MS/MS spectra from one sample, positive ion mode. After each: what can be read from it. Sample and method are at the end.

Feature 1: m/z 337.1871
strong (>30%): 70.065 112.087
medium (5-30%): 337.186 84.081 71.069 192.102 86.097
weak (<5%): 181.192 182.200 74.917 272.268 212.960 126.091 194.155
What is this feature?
[M+H]+ of C18H26ClN3O, probably Hydroxychloroquine, CCN(CCO)CCCC(C)Nc1ccnc2cc(Cl)ccc12. The selected precursor is its M+1 isotope peak. Confidence 0.80. RT 2.2 min.

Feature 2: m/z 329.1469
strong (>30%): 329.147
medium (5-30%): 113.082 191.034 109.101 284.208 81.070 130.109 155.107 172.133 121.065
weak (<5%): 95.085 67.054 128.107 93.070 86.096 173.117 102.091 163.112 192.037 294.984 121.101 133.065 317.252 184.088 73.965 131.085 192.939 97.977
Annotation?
The ion is C16H22N2NaO4+. Another ion of the same compound would help confirm this. Confidence 0.96. RT 3.2 min.
Peak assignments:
  67.054: C5H7+
  81.070: C6H9+
  86.096: C5H12N+
  93.070: C7H9+
  95.085: C7H11+
  102.091: C5H12NO+
  109.101: C8H13+
  121.065: C8H9O+
  121.101: C9H13+
  128.107: C7H14NO+
  131.085: C10H11+
  133.065: C9H9O+
  155.107: C9H15O2+
  163.112: C11H15O+
  172.133: C9H18NO2+
  173.117: C9H17O3+
  184.088: C13H12O+•
  191.034: C10H7O4+
  329.147: precursor

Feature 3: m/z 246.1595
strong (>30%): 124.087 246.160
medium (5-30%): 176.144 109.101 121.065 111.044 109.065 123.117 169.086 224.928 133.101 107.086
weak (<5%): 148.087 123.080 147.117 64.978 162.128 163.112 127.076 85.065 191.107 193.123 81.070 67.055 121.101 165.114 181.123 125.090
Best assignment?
Fragments with one fitting formula: 133.101 C10H13+, 124.087 C6H10N3+, 123.117 C9H15+, 121.065 C8H9O+, 109.101 C8H13+, 109.065 C7H9O+, 107.086 C8H11+. Tentative formulas, best first: C14H20N3O+ 0.15. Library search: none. RT 3.2 min.

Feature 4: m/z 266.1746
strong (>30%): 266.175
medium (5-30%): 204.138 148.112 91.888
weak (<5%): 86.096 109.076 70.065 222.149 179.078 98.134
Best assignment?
Tentative composition C15H24NO3+. Confidence 0.68. RT 2.3 min.
Peak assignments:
  70.065: C4H8N+
  86.096: C5H12N+
  148.112: C10H14N+
  204.138: C13H18NO+ (loss of C2H6O2)
  222.149: C13H20NO2+ (loss of C2H4O)
  266.175: precursor

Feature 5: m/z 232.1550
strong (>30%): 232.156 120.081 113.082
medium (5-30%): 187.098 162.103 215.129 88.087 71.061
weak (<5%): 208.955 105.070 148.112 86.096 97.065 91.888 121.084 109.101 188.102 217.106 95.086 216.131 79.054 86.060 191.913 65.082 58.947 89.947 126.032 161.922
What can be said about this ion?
Tentative composition C11H22NO4+. This scan alone may not settle the call. RT 2.5 min.

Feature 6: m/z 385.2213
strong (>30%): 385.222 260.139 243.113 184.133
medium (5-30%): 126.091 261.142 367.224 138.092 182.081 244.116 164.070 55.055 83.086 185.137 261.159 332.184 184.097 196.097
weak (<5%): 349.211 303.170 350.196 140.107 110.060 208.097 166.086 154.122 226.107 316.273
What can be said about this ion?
Fragments with one fitting formula: 138.092 C8H12NO+, 126.091 C7H12NO+, 83.086 C6H11+, 55.055 C4H7+. No confident formula. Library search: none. RT 3.1 min.

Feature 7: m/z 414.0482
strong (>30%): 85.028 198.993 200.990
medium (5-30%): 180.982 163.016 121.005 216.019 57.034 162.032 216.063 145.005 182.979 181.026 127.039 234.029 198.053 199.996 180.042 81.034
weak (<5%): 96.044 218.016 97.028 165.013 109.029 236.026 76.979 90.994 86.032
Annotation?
Likely Sucralose, OCC1OC(OC2(CCl)OC(CCl)C(O)C2O)C(O)C(O)C1Cl or a close isomer (C12H19Cl3O8, [M+NH4]+). Confidence 0.88. RT 2.4 min.
Structure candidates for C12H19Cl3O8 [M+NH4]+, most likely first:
  Sucralose, OCC1OC(OC2(CCl)OC(CCl)C(O)C2O)C(O)C(O)C1Cl 0.46
  OCC1OC(CCl)(OC2OC(CCl)C(Cl)C(O)C2O)C(O)C1O 0.08
  OC1C(CCl)OC(OC2(CCl)OC(CCl)C(O)C2O)C(O)C1O 0.06
  OCC1(OC2OC(CCl)C(Cl)C(O)C2O)OC(CCl)C(O)C1O 0.05
  not listed 0.35
Peak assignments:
  57.034: C3H5O+
  81.034: C5H5O+
  85.028: C4H5O2+
  97.028: C5H5O2+
  121.005: C4H6ClO2+
  127.039: C6H7O3+
  145.005: C6H6ClO2+
  162.032: C6H9ClNO2+
  163.016: C6H8ClO3+
  180.042: C6H11ClNO3+
  180.982: C6H7Cl2O2+
  181.026: C6H10ClO4+
  198.053: C6H13ClNO4+
  198.993: C6H9Cl2O3+
  216.019: C6H12Cl2NO3+
  216.063: C6H15ClNO5+
  234.029: C6H14Cl2NO4+

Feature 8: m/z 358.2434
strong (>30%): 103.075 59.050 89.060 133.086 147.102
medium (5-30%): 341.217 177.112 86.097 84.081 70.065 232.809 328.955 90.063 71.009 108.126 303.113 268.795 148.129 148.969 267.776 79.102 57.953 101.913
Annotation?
[M+NH4]+ of C15H32O8, probably COCCOCCOCCOCCOCCOCCOCCO. Class: Organooxygen compounds. Confidence 0.77. RT 2.6 min.
Structure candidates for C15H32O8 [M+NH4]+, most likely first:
  COCCOCCOCCOCCOCCOCCOCCO 0.77
  not listed 0.23
Peak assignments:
  59.050: C3H7O+
  89.060: C4H9O2+
  103.075: C5H11O2+ from *CCOCCOC
  133.086: C6H13O3+
  147.102: C7H15O3+ from *CCOCCOCCOC
  177.112: C8H17O4+
  341.217: C15H33O8+ (loss of NH3)

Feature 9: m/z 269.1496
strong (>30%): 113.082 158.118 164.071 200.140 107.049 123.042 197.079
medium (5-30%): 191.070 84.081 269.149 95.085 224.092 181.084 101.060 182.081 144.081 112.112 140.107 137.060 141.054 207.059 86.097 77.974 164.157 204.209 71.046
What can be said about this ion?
Likely formula C13H17NO4 ([M+NH4]+, ion C13H21N2O4+). This scan alone may not settle the call. Confidence 0.81. RT 2.4 min.
Peak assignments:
  84.081: C5H10N+
  86.097: C5H12N+
  95.085: C7H11+
  101.060: C5H9O2+
  107.049: C7H7O+
  112.112: C7H14N+
  137.060: C8H9O2+
  140.107: C8H14NO+
  141.054: C7H9O3+
  144.081: C10H10N+
  158.118: C8H16NO2+
  164.071: C9H10NO2+
  182.081: C9H12NO3+ (loss of C4H9NO)
  191.070: C11H11O3+ (loss of C2H10N2O)
  224.092: C11H14NO4+ (loss of C2H7N)
  269.149: precursor

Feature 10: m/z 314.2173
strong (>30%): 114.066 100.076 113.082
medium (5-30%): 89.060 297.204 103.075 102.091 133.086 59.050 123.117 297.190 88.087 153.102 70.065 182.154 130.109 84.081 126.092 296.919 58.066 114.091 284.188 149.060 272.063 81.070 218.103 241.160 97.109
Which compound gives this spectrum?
The ion is C13H32NO7+. This scan alone may not settle the call. Confidence 0.95. RT 2.4 min.
Peak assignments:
  59.050: C3H7O+
  81.070: C6H9+
  89.060: C4H9O2+
  103.075: C5H11O2+
  123.117: C9H15+
  133.086: C6H13O3+
  149.060: C9H9O2+
  182.154: C11H20NO+
  297.190: C13H29O7+ (loss of NH3)

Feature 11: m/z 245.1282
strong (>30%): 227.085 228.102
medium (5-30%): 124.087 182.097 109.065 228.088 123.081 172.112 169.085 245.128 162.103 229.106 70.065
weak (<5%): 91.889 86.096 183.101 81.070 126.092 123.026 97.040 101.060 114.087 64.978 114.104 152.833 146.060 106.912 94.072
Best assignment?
Tentative composition C14H17N2O2+. RT 2.4 min.

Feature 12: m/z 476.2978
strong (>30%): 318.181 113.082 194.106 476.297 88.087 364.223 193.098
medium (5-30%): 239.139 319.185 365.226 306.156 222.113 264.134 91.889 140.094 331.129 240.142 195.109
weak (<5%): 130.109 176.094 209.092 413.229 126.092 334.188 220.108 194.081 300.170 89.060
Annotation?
Fragments with one fitting formula: 140.094 C5H10N5+, 113.082 C4H9N4+, 88.087 C3H10N3+. No confident formula. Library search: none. RT 3.0 min.

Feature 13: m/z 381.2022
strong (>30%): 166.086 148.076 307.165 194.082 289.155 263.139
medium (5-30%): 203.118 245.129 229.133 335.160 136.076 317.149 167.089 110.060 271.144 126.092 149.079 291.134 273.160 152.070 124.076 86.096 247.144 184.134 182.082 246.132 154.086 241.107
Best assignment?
Losses from the precursor: C2H6O to 335.160. Tentative formulas, best first: C19H29N2O6+ 0.52. Top candidate: [M+H]+ of C19H28N2O6. Assuming C19H29N2O6+: assigned ions: 335.160 C17H23N2O5+, 317.149 C17H21N2O4+, 307.165 C16H23N2O4+, 291.134 C15H19N2O4+, 289.155 C16H21N2O3+, 273.160 C16H21N2O2+, 271.144 C16H19N2O2+, 263.139 C14H19N2O3+, 247.144 C14H19N2O2+, 245.129 C14H17N2O2+, 241.107 C12H17O5+, 229.133 C14H17N2O+, 203.118 C12H15N2O+, 194.082 C10H12NO3+, 184.134 C10H18NO2+, 182.082 C9H12NO3+, 166.086 C9H12NO2+, 154.086 C8H12NO2+, 152.070 C8H10NO2+, 148.076 C9H10NO+, 136.076 C8H10NO+, 126.092 C7H12NO+, 124.076 C7H10NO+, 110.060 C6H8NO+, 86.096 C5H12N+. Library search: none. RT 3.0 min.

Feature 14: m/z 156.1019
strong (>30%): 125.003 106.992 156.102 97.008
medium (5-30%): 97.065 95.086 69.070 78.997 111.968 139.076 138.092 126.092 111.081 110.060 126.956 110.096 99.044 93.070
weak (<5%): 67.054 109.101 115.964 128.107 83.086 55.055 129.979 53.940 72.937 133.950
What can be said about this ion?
The ion is C8H14NO2+. Much of the strong signal is not assigned to this ion. RT 2.3 min.

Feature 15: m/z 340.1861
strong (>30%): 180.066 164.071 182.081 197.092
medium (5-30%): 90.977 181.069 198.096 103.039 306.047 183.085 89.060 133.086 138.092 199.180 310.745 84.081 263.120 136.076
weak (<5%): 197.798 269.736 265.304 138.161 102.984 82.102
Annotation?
Tentative composition C16H26N3O5+. Confidence 0.51. RT 2.3 min.
Peak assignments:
  84.081: C5H10N+
  89.060: C4H9O2+
  103.039: C4H7O3+
  133.086: C6H13O3+
  136.076: C8H10NO+
  138.092: C8H12NO+
  164.071: C9H10NO2+
  180.066: C9H10NO3+
  182.081: C9H12NO3+
  197.092: C9H13N2O3+
  199.180: C11H23N2O+

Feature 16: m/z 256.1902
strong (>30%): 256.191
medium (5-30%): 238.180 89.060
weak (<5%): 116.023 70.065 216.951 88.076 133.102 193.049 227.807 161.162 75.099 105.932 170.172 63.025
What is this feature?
The ion is C14H26NO3+. This scan alone may not settle the call. Confidence 0.94. RT 2.1 min.
Peak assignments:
  70.065: C4H8N+
  88.076: C4H10NO+
  133.102: C10H13+
  238.180: C14H24NO2+ (loss of H2O)
  256.191: precursor

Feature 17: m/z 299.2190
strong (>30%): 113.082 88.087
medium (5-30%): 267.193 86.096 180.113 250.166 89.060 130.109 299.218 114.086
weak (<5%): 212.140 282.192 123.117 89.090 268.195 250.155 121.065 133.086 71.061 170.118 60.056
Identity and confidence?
Losses from the precursor: CH4O to 267.193. Tentative formulas, best first: C13H27N6O2+ 0.53. Top candidate: [M+H]+ of C13H26N6O2. Assuming C13H27N6O2+: assigned ions: 267.193 C12H23N6O+, 250.166 C12H20N5O+, 212.140 C10H18N3O2+, 180.113 C9H14N3O+, 113.082 C4H9N4+, 88.087 C3H10N3+, 86.096 C5H12N+. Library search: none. RT 2.4 min.

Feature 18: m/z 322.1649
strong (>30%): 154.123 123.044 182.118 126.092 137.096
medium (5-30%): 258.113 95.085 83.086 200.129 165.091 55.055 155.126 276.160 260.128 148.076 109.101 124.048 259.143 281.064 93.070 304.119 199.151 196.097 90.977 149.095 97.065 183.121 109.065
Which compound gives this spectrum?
Tentative composition C17H24NO5+. This scan alone may not settle the call. Confidence 0.81. RT 3.2 min.
Peak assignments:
  55.055: C4H7+
  83.086: C6H11+
  93.070: C7H9+
  95.085: C7H11+
  97.065: C6H9O+
  109.065: C7H9O+
  109.101: C8H13+
  123.044: C7H7O2+
  126.092: C7H12NO+
  137.096: C9H13O+
  148.076: C9H10NO+
  154.123: C9H16NO+
  165.091: C10H13O2+
  182.118: C10H16NO2+
  196.097: C10H14NO3+
  200.129: C10H18NO3+
  258.113: C15H16NO3+ (loss of C2H8O2)
  260.128: C15H18NO3+ (loss of C2H6O2)
  276.160: C16H22NO3+ (loss of CH2O2)

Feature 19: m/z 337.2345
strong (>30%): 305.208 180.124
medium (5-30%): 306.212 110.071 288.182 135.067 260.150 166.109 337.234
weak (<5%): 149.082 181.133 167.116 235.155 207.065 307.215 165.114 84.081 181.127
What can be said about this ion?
Losses from the precursor: CH4O to 305.208. Fragments with one fitting formula: 166.109 C7H12N5+, 135.067 C6H7N4+, 110.071 C5H8N3+. Tentative formulas, best first: C16H29N6O2+ 0.14. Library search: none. RT 2.4 min.

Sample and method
Organism: Homo sapiens
Mass spectrometer: Q Exactive
Clinical group: schizophrenia
Material: stool
Method: positive mode, Q Exactive
Dataset: Schizophrenia and aging study
MassIVE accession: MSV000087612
